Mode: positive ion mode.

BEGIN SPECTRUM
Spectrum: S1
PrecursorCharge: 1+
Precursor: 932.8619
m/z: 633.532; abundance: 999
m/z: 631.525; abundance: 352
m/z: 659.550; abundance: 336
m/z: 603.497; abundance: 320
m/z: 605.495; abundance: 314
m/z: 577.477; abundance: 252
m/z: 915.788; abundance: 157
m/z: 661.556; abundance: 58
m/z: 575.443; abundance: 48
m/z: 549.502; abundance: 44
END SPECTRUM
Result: Tentative composition C59H114NO6+. Some main peaks are unassigned, so the spectrum may be mixed. RT 29.1 min.

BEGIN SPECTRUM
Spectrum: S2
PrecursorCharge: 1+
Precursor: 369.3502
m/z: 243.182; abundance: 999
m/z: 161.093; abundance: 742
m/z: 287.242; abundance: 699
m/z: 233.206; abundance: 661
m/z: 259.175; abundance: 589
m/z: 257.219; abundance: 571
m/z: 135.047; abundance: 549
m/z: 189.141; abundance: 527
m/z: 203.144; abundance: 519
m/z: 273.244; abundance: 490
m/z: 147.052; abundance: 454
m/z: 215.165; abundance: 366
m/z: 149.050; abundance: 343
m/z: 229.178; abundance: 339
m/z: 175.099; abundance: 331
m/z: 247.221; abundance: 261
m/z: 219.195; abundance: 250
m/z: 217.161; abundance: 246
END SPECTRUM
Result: Tentative composition C27H45+. A better scan would help confirm this. Some main peaks are unassigned, so the spectrum may be mixed. RT 28.8 min.

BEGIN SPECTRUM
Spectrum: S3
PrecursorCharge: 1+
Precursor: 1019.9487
m/z: 1019.950; abundance: 999; ion: precursor
m/z: 369.351; abundance: 381; ion: C27H45+
m/z: 147.117; abundance: 120; ion: C11H15+
m/z: 161.132; abundance: 117; ion: C12H17+
m/z: 737.695; abundance: 117; ion: C54H89+
m/z: 135.117; abundance: 116; ion: C10H15+
m/z: 95.085; abundance: 104; ion: C7H11+
m/z: 109.101; abundance: 101; ion: C8H13+
m/z: 149.132; abundance: 94; ion: C11H17+
m/z: 175.148; abundance: 86; ion: C13H19+
m/z: 689.624; abundance: 86; ion: C48H81O2+
m/z: 121.101; abundance: 69; ion: C9H13+
m/z: 743.668; abundance: 64; ion: C52H87O2+
m/z: 123.117; abundance: 60; ion: C9H15+
m/z: 697.663; abundance: 53; ion: C51H85+
m/z: 259.242; abundance: 48; ion: C19H31+
m/z: 731.670; abundance: 46; ion: C51H87O2+
m/z: 107.085; abundance: 45; ion: C8H11+
END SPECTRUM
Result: Likely formula C72H122O2 ([M+H]+, ion C72H123O2+). A better scan would help confirm this. Confidence 0.71. RT 28.9 min.
Ranked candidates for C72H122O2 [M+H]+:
CC(C)CCCC(C)C1CCC2C3CC=C4CC(CCCCCCCCC=CCCCCCCCC(=O)OC5CCC6(C)C(=CCC7C6CCC6(C)C(C(C)CCCC(C)C)CCC76)C5)CCC4(C)C3CCC12C (0.25)
not listed (0.75)

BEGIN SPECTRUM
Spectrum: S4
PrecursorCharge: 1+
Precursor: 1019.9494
m/z: 1019.947; abundance: 999; ion: precursor
m/z: 369.351; abundance: 367; ion: C27H45+
m/z: 147.117; abundance: 140; ion: C11H15+
m/z: 161.133; abundance: 129; ion: C12H17+
m/z: 95.085; abundance: 120; ion: C7H11+
m/z: 135.117; abundance: 110; ion: C10H15+
m/z: 737.698; abundance: 104; ion: C54H89+
m/z: 149.132; abundance: 98; ion: C11H17+
m/z: 109.101; abundance: 94; ion: C8H13+
m/z: 689.621; abundance: 81; ion: C48H81O2+
m/z: 697.665; abundance: 74; ion: C51H85+
m/z: 175.148; abundance: 71; ion: C13H19+
m/z: 203.178; abundance: 70
m/z: 123.116; abundance: 68; ion: C9H15+
m/z: 121.101; abundance: 63; ion: C9H13+
m/z: 743.666; abundance: 56
m/z: 163.149; abundance: 51
m/z: 407.368; abundance: 50; ion: C30H47+
END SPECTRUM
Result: Tentative composition C72H123O2+. Confidence 0.56. RT 29.1 min.
Ranked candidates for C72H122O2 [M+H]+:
CC(C)CCCC(C)C1CCC2C3CC=C4CC(CCCCCCCCC=CCCCCCCCC(=O)OC5CCC6(C)C(=CCC7C6CCC6(C)C(C(C)CCCC(C)C)CCC76)C5)CCC4(C)C3CCC12C (0.40)
not listed (0.60)

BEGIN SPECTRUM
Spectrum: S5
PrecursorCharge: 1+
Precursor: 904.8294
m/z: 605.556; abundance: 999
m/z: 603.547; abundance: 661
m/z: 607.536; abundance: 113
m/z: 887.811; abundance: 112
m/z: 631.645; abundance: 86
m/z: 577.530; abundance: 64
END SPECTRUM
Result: The ion is C57H110NO6+. A better scan would help confirm this. RT 28.6 min.

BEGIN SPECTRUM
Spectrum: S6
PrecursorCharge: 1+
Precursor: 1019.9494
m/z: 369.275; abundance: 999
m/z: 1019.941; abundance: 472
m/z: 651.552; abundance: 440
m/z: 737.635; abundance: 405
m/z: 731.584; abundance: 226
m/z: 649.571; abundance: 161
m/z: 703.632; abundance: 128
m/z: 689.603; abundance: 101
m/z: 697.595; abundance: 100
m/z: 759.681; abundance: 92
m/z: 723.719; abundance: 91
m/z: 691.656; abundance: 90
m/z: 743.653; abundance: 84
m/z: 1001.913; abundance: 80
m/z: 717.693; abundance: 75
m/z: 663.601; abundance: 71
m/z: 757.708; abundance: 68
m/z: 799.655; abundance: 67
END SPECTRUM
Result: Tentative composition C72H123O2+. A better scan would help confirm this. RT 29.1 min.

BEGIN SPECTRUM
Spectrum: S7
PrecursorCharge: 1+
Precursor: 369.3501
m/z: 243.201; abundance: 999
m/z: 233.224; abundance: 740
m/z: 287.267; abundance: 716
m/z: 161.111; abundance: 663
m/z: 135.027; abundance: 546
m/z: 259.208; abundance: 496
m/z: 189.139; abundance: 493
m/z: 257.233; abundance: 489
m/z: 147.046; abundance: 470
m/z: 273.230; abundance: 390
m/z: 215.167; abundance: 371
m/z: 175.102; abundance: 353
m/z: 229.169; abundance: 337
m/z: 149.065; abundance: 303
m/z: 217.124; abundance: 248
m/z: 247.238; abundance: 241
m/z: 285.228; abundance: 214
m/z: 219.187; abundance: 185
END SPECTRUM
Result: Tentative composition C27H45+. A better scan would help confirm this. Some main peaks are unassigned, so the spectrum may be mixed. RT 28.7 min.

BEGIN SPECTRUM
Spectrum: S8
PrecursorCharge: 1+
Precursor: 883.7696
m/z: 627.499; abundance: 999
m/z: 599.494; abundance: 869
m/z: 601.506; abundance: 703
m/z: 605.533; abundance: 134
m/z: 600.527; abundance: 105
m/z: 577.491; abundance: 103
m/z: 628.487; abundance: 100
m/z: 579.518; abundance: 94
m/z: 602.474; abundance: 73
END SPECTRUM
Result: Tentative composition C55H104NaO6+. A better scan would help confirm this. RT 28.6 min.

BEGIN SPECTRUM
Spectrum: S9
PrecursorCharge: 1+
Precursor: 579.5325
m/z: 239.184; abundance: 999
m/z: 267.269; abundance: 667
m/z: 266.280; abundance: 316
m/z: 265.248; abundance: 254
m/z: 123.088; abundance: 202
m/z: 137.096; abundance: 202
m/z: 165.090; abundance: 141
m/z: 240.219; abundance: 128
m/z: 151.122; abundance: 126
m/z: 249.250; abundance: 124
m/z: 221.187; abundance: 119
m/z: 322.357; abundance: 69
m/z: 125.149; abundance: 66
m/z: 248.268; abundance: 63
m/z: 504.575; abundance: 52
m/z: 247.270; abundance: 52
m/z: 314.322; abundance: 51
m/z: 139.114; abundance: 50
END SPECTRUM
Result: The ion is C37H71O4+. A better scan would help confirm this. RT 28.6 min.

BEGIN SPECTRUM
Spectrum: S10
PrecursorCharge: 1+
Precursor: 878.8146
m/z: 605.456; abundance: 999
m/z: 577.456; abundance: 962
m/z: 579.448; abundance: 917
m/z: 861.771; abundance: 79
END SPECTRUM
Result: Tentative composition C55H108NO6+. Some main peaks are unassigned, so the spectrum may be mixed. RT 28.6 min.

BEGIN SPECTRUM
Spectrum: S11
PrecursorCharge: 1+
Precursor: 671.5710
m/z: 671.574; abundance: 999; ion: precursor
m/z: 303.229; abundance: 943; ion: C18H32NaO2+
m/z: 369.352; abundance: 152; ion: C27H45+
m/z: 161.133; abundance: 52; ion: C12H17+
m/z: 147.117; abundance: 44; ion: C11H15+
END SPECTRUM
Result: Tentatively the lipid CE 18:2 (C45H76O2, [M+Na]+). Confidence 0.58. RT 28.4 min.

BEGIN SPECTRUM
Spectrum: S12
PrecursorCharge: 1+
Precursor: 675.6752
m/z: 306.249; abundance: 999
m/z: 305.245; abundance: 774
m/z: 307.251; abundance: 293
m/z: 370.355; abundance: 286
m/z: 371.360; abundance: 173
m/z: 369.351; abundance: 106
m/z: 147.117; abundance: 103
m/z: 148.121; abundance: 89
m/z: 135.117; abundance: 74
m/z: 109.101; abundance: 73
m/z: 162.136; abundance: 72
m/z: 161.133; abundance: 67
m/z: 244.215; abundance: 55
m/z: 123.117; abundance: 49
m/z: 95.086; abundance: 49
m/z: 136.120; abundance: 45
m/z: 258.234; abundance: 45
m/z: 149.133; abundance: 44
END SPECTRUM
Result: Small ions: 161.133 C12H17+, 135.117 C10H15+, 109.101 C8H13+. RT 29.1 min.

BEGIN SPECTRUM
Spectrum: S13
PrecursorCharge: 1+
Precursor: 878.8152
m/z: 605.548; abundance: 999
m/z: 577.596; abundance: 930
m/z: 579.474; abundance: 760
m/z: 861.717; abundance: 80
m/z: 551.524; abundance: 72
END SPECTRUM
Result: Likely formula C55H104O6 ([M+NH4]+, ion C55H108NO6+). RT 28.5 min.

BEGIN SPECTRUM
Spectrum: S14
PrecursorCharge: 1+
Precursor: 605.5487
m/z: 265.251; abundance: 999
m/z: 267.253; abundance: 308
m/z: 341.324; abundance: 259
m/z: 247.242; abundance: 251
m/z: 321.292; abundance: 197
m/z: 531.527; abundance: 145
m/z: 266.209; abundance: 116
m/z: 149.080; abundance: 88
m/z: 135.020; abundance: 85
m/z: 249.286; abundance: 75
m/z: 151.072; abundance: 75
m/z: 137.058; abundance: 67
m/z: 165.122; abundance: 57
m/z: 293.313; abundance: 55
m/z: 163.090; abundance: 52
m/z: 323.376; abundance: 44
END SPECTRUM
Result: Tentative composition C39H73O4+. RT 28.6 min.

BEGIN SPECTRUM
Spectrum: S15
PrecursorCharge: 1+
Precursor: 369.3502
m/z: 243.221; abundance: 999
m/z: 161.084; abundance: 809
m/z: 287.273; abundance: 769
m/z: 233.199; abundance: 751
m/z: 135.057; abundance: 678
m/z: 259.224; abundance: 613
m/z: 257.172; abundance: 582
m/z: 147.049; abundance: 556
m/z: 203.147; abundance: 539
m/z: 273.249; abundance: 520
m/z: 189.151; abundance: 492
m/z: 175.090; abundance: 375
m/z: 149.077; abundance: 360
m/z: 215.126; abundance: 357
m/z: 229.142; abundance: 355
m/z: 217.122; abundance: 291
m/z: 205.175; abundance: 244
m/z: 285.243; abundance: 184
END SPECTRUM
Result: The ion is C27H45+. A better scan would help confirm this. Some main peaks are unassigned, so the spectrum may be mixed. RT 28.5 min.

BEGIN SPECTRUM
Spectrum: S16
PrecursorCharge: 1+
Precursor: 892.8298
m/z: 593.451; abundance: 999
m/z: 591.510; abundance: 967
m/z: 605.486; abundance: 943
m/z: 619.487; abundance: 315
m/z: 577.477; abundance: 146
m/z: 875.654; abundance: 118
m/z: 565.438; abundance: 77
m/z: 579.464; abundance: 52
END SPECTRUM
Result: Tentative composition C56H110NO6+. A better scan would help confirm this. Some main peaks are unassigned, so the spectrum may be mixed. RT 28.7 min.

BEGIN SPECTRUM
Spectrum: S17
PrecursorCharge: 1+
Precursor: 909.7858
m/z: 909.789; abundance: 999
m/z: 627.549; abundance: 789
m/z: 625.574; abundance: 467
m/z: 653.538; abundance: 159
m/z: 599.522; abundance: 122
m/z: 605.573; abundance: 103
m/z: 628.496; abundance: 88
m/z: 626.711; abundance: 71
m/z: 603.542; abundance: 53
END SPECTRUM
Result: The ion is C57H106NaO6+. A better scan would help confirm this. RT 28.5 min.

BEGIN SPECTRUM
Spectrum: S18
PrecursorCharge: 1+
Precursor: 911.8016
m/z: 911.804; abundance: 999; ion: precursor
m/z: 627.532; abundance: 161; ion: C39H72NaO4+
m/z: 605.551; abundance: 147; ion: C39H73O4+
m/z: 607.566; abundance: 78; ion: C39H75O4+
m/z: 629.548; abundance: 68
m/z: 628.535; abundance: 44
m/z: 606.554; abundance: 40
m/z: 655.564; abundance: 31; ion: C41H76NaO4+
m/z: 633.582; abundance: 24; ion: C41H77O4+
m/z: 608.568; abundance: 22
m/z: 630.552; abundance: 20
m/z: 577.519; abundance: 20; ion: C37H69O4+
m/z: 599.501; abundance: 20; ion: C37H68NaO4+
m/z: 265.252; abundance: 12; ion: C18H33O+
m/z: 95.085; abundance: 11; ion: C7H11+
m/z: 109.101; abundance: 8; ion: C8H13+
m/z: 634.584; abundance: 8
m/z: 656.566; abundance: 8
END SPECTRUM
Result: Likely formula C57H108O6 ([M+Na]+, ion C57H108NaO6+). Confidence 0.87. RT 29.1 min.

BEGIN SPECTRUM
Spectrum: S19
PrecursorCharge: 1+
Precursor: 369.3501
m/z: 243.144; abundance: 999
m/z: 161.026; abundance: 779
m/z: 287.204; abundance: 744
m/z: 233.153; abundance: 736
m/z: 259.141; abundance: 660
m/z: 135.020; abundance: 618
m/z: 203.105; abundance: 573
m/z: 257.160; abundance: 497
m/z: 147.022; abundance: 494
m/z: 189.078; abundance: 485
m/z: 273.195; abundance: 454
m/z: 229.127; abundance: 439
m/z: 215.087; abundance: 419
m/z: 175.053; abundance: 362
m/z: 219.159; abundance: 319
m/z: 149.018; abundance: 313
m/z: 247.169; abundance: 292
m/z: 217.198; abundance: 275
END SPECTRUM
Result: The ion is C27H45+. A better scan would help confirm this. Some main peaks are unassigned, so the spectrum may be mixed. RT 29.0 min.

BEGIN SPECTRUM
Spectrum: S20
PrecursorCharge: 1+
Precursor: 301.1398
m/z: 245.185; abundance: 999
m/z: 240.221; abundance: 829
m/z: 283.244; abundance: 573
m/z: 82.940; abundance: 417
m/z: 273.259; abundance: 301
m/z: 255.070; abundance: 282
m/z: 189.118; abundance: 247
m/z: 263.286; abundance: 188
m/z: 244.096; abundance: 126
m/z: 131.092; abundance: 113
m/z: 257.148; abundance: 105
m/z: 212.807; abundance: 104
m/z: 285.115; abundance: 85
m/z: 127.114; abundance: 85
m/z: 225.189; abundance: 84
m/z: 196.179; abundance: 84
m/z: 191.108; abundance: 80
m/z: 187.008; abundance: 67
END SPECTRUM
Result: Tentative composition C16H22NaO4+. A better scan would help confirm this. RT 28.8 min.

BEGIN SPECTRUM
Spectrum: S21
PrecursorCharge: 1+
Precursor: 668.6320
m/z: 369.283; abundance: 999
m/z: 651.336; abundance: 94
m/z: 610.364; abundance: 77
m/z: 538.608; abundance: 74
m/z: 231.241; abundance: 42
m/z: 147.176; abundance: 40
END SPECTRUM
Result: The ion is C45H82NO2+. A better scan would help confirm this. Some main peaks are unassigned, so the spectrum may be mixed. RT 29.0 min.

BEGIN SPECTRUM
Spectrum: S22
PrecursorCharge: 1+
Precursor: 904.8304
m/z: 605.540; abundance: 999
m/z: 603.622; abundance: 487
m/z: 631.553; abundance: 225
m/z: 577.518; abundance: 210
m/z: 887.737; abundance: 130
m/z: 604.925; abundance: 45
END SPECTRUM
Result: Tentative composition C57H110NO6+. A better scan would help confirm this. RT 28.5 min.

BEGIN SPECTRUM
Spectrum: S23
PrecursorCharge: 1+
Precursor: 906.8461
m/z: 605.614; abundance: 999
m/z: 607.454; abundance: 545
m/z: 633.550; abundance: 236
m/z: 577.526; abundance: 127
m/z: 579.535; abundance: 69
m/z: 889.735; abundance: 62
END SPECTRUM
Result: Tentative composition C57H112NO6+. A better scan would help confirm this. RT 29.1 min.

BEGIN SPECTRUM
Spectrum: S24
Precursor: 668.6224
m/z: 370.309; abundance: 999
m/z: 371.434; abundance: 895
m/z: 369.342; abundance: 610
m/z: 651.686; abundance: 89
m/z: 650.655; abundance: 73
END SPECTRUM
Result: Tentative composition C45H80NO2+. What was isolated is the M+2 isotope of that ion. RT 28.5 min.

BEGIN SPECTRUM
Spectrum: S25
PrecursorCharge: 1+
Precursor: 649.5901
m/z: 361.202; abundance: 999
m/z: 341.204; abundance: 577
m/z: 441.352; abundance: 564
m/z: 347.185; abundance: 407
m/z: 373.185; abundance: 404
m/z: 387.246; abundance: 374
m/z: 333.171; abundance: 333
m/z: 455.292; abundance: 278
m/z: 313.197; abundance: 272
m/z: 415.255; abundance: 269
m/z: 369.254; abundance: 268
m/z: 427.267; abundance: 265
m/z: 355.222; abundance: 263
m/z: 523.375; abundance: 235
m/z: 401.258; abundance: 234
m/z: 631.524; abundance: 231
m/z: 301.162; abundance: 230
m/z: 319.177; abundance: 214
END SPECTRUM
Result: Tentative composition C45H77O2+. A better scan would help confirm this. Some main peaks are unassigned, so the spectrum may be mixed. RT 28.4 min.

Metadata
Organism: Homo sapiens
Instrument: LTQ Velos ETD
Study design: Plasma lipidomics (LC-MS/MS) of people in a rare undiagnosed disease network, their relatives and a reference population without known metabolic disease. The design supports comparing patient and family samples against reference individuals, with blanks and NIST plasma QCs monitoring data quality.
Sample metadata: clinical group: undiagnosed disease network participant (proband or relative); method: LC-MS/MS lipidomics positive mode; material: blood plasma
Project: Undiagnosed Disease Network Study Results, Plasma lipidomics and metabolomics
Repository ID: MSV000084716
